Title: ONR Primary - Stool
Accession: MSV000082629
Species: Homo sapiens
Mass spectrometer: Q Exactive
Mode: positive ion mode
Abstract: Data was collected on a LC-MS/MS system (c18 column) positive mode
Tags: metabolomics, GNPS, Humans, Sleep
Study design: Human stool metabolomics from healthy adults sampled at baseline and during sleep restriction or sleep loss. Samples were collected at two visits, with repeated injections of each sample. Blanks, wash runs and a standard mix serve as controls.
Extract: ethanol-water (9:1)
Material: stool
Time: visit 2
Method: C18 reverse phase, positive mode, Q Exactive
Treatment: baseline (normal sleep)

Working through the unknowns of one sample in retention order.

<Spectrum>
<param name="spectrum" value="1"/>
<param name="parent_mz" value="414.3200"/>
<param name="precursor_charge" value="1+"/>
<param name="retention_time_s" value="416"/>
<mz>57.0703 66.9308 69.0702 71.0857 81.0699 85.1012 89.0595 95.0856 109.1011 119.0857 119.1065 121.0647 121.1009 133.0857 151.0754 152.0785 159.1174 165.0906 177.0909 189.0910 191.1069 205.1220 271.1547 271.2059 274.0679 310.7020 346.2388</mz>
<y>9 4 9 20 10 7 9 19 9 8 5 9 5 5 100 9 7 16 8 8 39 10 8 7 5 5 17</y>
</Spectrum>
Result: Ion formula probably C23H44NO5+.
Peak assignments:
  57.0703 = C4H9+
  69.0702 = C5H9+
  71.0857 = C5H11+
  81.0699 = C6H9+
  85.1012 = C6H13+
  95.0856 = C7H11+
  109.1011 = C8H13+
  119.0857 = C9H11+
  119.1065 = C6H15O2+
  121.0647 = C8H9O+
  121.1009 = C9H13+
  151.0754 = C9H11O2+
  159.1174 = C12H15+
  165.0906 = C10H13O2+
  177.0909 = C11H13O2+
  189.0910 = C12H13O2+
  191.1069 = C12H15O2+
  205.1220 = C13H17O2+
  271.1547 = C14H23O5+

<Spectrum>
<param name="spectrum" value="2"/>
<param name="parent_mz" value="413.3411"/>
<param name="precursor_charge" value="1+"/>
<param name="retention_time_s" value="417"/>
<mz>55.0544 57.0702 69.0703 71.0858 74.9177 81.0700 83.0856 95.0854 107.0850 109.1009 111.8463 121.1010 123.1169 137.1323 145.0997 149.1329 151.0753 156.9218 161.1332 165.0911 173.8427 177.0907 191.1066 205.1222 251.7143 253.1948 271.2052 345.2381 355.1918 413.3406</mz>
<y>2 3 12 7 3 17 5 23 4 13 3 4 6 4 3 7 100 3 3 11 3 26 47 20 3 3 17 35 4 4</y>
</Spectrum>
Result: Ion C28H45O2+, likely [M+H]+ of C28H44O2; structure open. Likely class: Prenol lipids.
Ranked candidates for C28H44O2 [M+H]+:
  CC(C)=CCCC(C)CCCC(C)=CCCC1(C)CCc2cc(O)c(C)c(C)c2O1, p=0.14
  CC(=CCCC1(C)CCc2c(C)c(O)cc(C)c2O1)CCC=C(C)CCCC(C)C, p=0.09
  COc1cc(C)c2c(c1)CCC(C)(CCC=C(C)CCC=C(C)CCCC(C)C)O2 (in silico), p=0.03
  not listed, p=0.74
Peak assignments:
  69.0703 = C5H9+
  71.0858 = C5H11+
  81.0700 = C6H9+
  83.0856 = C6H11+
  95.0854 = C7H11+
  109.1009 = C8H13+
  121.1010 = C9H13+
  123.1169 = C9H15+
  137.1323 = C10H17+
  149.1329 = C11H17+
  151.0753 = C9H11O2+
  165.0911 = C10H13O2+
  177.0907 = C11H13O2+
  191.1066 = C12H15O2+
  205.1222 = C13H17O2+
  271.2052 = C19H27O+
  413.3406 = C28H45O2+ (precursor)

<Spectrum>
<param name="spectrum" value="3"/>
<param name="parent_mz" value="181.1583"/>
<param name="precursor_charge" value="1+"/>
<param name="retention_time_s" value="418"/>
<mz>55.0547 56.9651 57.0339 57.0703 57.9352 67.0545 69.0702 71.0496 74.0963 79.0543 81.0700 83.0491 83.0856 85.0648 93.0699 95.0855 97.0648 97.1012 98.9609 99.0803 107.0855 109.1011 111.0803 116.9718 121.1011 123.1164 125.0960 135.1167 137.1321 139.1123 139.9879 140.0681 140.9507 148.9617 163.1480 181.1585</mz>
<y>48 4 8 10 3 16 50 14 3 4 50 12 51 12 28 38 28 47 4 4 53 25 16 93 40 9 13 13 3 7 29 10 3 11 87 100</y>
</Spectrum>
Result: The ion is C12H21O+.
Peak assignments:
  55.0547 = C4H7+
  57.0339 = C3H5O+
  57.0703 = C4H9+
  67.0545 = C5H7+
  69.0702 = C5H9+
  71.0496 = C4H7O+
  79.0543 = C6H7+
  81.0700 = C6H9+
  83.0491 = C5H7O+
  83.0856 = C6H11+
  85.0648 = C5H9O+
  93.0699 = C7H9+
  95.0855 = C7H11+
  97.0648 = C6H9O+
  97.1012 = C7H13+
  107.0855 = C8H11+
  109.1011 = C8H13+
  111.0803 = C7H11O+
  121.1011 = C9H13+
  123.1164 = C9H15+
  125.0960 = C8H13O+
  135.1167 = C10H15+
  139.1123 = C9H15O+
  163.1480 = C12H19+
  181.1585 = C12H21O+ (precursor)

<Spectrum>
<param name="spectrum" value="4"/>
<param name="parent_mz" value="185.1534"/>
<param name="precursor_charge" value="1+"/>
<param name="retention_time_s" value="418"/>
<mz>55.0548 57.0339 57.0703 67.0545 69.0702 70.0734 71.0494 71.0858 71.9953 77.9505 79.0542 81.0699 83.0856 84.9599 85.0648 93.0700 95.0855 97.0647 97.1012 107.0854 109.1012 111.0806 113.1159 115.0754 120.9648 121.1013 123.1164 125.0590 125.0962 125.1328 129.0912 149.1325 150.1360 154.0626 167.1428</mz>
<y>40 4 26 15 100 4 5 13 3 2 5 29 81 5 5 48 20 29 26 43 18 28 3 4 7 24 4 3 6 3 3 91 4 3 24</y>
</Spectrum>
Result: [M+H]+ of C11H20O2; probably delta-Undecalactone, CCCCCCC1CCCC(=O)O1 or a near isomer.
Ranked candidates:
  delta-Undecalactone, CCCCCCC1CCCC(=O)O1 as [M+H]+, p=0.31
  11-hydroxyundecanoic acid, O=C(O)CCCCCCCCCCO as [M+H-H2O]+, p=0.06
  CCCCCCC1(C)CCC(=O)O1 as [M+H]+, p=0.04
  not listed, p=0.59
Peak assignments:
  55.0548 = C4H7+
  57.0339 = C3H5O+
  57.0703 = C4H9+
  67.0545 = C5H7+
  69.0702 = C5H9+
  71.0494 = C4H7O+
  71.0858 = C5H11+
  79.0542 = C6H7+
  81.0699 = C6H9+
  83.0856 = C6H11+
  85.0648 = C5H9O+
  93.0700 = C7H9+
  95.0855 = C7H11+
  97.0647 = C6H9O+
  97.1012 = C7H13+
  107.0854 = C8H11+
  109.1012 = C8H13+
  111.0806 = C7H11O+
  121.1013 = C9H13+
  125.0962 = C8H13O+
  149.1325 = C11H17+
  167.1428 = C11H19O+

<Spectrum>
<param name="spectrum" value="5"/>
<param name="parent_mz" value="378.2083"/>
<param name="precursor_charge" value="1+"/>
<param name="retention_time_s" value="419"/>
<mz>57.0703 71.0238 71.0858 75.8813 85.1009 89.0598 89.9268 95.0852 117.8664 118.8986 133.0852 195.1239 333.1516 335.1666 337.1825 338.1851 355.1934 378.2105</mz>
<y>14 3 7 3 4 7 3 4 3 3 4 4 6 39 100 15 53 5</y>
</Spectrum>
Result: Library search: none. No confident formula. Fragments with one fitting formula: 89.0598 C4H9O2+, 71.0858 C5H11+, 57.0703 C4H9+.

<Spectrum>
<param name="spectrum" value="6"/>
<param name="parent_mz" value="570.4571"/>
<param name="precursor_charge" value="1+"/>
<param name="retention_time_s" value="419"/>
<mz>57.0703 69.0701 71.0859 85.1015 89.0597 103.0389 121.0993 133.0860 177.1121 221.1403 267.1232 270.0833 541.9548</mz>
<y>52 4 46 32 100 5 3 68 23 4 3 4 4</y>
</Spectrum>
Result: Tentatively CCCCCCCCCCCCCOCCOCCOCCOCCOCCOCCOCCOCCO or a related isomer (C29H60O9, [M+NH4]+). Likely class: Organooxygen compounds.
Ranked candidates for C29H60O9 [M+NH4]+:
  CCCCCCCCCCCCCOCCOCCOCCOCCOCCOCCOCCOCCO, p=0.54
  CC(C)CCCCCCCCCCOCCOCCOCCOCCOCCOCCOCCOCCO, p=0.05
  CCCCCCCCCCCC(C)OCCOCCOCCOCCOCCOCCOCCOCCO, p=0.04
  not listed, p=0.37
Peak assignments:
  57.0703 = C4H9+
  71.0859 = C5H11+
  85.1015 = C6H13+
  89.0597 = C4H9O2+
  103.0389 = C4H7O3+
  133.0860 = C6H13O3+
  177.1121 = C8H17O4+

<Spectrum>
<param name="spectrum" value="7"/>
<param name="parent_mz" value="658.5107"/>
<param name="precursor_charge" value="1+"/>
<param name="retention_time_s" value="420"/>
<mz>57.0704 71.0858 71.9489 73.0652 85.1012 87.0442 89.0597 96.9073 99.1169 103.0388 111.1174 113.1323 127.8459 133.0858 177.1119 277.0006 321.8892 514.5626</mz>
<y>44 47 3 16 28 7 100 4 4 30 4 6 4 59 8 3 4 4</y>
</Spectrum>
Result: Ion C33H72NO11+, likely [M+NH4]+ of C33H68O11; structure open. A better scan would help confirm this.
Ranked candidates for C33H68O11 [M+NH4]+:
  C13-Alcohol-10-ethoxylate, CCCCCCCCCCCCCOCCOCCOCCOCCOCCOCCOCCOCCOCCOCCO, p=0.38
  CC(C)CCCCCCCCCCOCCOCCOCCOCCOCCOCCOCCOCCOCCOCCO, p=0.04
  not listed, p=0.58
Peak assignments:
  57.0704 = C4H9+
  71.0858 = C5H11+
  73.0652 = C4H9O+
  85.1012 = C6H13+
  87.0442 = C4H7O2+
  89.0597 = C4H9O2+
  99.1169 = C7H15+
  103.0388 = C4H7O3+
  111.1174 = C8H15+
  113.1323 = C8H17+
  133.0858 = C6H13O3+
  177.1119 = C8H17O4+

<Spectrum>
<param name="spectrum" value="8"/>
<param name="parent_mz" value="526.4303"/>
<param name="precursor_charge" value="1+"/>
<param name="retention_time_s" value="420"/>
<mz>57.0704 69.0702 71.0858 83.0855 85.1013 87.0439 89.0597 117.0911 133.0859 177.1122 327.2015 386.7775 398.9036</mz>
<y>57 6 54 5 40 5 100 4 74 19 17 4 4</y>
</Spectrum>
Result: Tentatively CCCCCCCCCCCCCOCCOCCOCCOCCOCCOCCOCCO or a related isomer (C27H56O8, [M+NH4]+). Likely class: Organooxygen compounds.
Ranked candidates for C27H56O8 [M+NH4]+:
  CCCCCCCCCCCCCOCCOCCOCCOCCOCCOCCOCCO, p=0.70
  CC(C)CCCCCCCCCCOCCOCCOCCOCCOCCOCCOCCO, p=0.04
  not listed, p=0.26
Peak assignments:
  57.0704 = C4H9+
  69.0702 = C5H9+
  71.0858 = C5H11+
  83.0855 = C6H11+
  85.1013 = C6H13+
  87.0439 = C4H7O2+
  117.0911 = C6H13O2+
  327.2015 = C14H31O8+

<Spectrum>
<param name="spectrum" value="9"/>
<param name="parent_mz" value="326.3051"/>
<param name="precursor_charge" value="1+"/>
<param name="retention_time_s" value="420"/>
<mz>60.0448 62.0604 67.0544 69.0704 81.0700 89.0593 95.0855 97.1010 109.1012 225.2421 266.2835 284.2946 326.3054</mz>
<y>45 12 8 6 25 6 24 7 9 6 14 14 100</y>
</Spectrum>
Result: Likely the lipid Cer 20:0;O2 (C20H41NO3, [M+H-H2O]+).
Peak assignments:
  60.0448 = C2H6NO+
  62.0604 = C2H8NO+
  67.0544 = C5H7+
  69.0704 = C5H9+
  81.0700 = C6H9+
  95.0855 = C7H11+
  97.1010 = C7H13+
  109.1012 = C8H13+
  266.2835 = C18H36N+
  284.2946 = C18H38NO+
  326.3054 = C20H40NO2+ (precursor)

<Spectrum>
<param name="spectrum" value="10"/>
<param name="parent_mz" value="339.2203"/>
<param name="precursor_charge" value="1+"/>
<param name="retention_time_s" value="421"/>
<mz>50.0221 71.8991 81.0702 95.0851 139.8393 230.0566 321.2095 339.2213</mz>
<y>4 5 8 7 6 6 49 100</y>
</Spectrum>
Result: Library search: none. Ranked ion formulas (unconfirmed): C17H31N4OS+ 0.51. The first would be C17H30N4OS as [M+H]+. Under C17H31N4OS+: main product ions: 321.2095 C17H29N4S+, 95.0851 C7H11+, 81.0702 C6H9+. Precursor loses H2O to 321.2095.

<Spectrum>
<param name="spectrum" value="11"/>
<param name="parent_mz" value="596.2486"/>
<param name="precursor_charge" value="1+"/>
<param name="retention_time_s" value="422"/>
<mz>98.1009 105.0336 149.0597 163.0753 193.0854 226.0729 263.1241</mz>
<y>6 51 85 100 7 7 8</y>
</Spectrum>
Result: Ion C32H38NO10+, likely [M+NH4]+ of C32H34O10; structure open.
Peak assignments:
  105.0336 = C7H5O+
  149.0597 = C9H9O2+
  163.0753 = C10H11O2+
  193.0854 = C11H13O3+

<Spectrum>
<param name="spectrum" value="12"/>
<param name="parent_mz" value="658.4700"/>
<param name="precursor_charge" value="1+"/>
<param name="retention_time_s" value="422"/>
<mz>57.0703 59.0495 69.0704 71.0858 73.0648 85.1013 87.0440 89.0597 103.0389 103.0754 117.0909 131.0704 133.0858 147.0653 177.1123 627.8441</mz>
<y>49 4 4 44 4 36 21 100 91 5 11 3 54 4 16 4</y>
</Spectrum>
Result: [M+NH4]+ of C32H64O12; probably CCCCCCCCCCCCOCCOCCOCCOCCOCCOCCOCCOCCOCCOCC(=O)O or a near isomer. Likely class: Carboxylic acids and derivatives.
Ranked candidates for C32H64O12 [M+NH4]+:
  CCCCCCCCCCCCOCCOCCOCCOCCOCCOCCOCCOCCOCCOCC(=O)O, p=0.70
  not listed, p=0.30
Peak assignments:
  57.0703 = C4H9+
  71.0858 = C5H11+
  85.1013 = C6H13+
  87.0440 = C4H7O2+
  89.0597 = C4H9O2+
  103.0389 = C4H7O3+
  103.0754 = C5H11O2+
  117.0909 = C6H13O2+
  133.0858 = C6H13O3+
  147.0653 = C6H11O4+
  177.1123 = C8H17O4+

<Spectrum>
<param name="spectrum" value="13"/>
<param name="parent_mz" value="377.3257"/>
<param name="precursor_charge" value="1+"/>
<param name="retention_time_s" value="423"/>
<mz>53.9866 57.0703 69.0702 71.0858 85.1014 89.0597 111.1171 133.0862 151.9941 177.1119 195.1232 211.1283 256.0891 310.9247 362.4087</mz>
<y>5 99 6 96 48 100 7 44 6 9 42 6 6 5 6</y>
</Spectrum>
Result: Tentatively 2-[2-[2-(2-tridecoxyethoxy)ethoxy]ethoxy]ethanol, CCCCCCCCCCCCCOCCOCCOCCOCCO or a related isomer (C21H44O5, [M+H]+). Likely class: Organooxygen compounds.
Ranked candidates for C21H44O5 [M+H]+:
  2-[2-[2-(2-tridecoxyethoxy)ethoxy]ethoxy]ethanol, CCCCCCCCCCCCCOCCOCCOCCOCCO, p=0.57
  not listed, p=0.43
Peak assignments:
  57.0703 = C4H9+
  69.0702 = C5H9+
  71.0858 = C5H11+
  85.1014 = C6H13+
  111.1171 = C8H15+
  195.1232 = C8H19O5+

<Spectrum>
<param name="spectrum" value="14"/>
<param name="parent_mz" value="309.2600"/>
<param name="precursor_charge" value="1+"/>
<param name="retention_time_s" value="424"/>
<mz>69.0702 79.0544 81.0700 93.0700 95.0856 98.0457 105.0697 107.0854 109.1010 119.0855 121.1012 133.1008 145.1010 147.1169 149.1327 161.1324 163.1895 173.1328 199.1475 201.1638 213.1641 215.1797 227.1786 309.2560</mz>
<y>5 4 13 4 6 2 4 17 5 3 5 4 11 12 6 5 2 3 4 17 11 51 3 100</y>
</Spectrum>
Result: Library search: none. No confident formula. Fragments with one fitting formula: 149.1327 C11H17+, 121.1012 C9H13+, 109.1010 C8H13+, 107.0854 C8H11+, 105.0697 C8H9+, 95.0856 C7H11+, 93.0700 C7H9+, 81.0700 C6H9+, 79.0544 C6H7+, 69.0702 C5H9+.

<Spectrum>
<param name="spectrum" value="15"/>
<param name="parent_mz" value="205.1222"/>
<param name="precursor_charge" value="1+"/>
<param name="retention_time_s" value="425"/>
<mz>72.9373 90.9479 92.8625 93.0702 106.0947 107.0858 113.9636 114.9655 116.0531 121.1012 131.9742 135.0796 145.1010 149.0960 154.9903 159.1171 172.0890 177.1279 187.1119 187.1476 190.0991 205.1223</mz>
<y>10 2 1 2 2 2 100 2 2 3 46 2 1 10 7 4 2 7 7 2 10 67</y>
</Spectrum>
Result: Reads as inorganic or metal-containing ion.

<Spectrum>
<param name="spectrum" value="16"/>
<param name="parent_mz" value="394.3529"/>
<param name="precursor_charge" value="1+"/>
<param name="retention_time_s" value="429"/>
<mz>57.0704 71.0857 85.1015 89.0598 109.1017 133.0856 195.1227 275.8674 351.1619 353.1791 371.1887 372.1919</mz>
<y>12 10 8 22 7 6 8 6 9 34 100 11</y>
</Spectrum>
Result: Ion C21H48NO5+, likely [M+NH4]+ of C21H44O5; structure open. Much of the strong signal is not assigned to this ion.
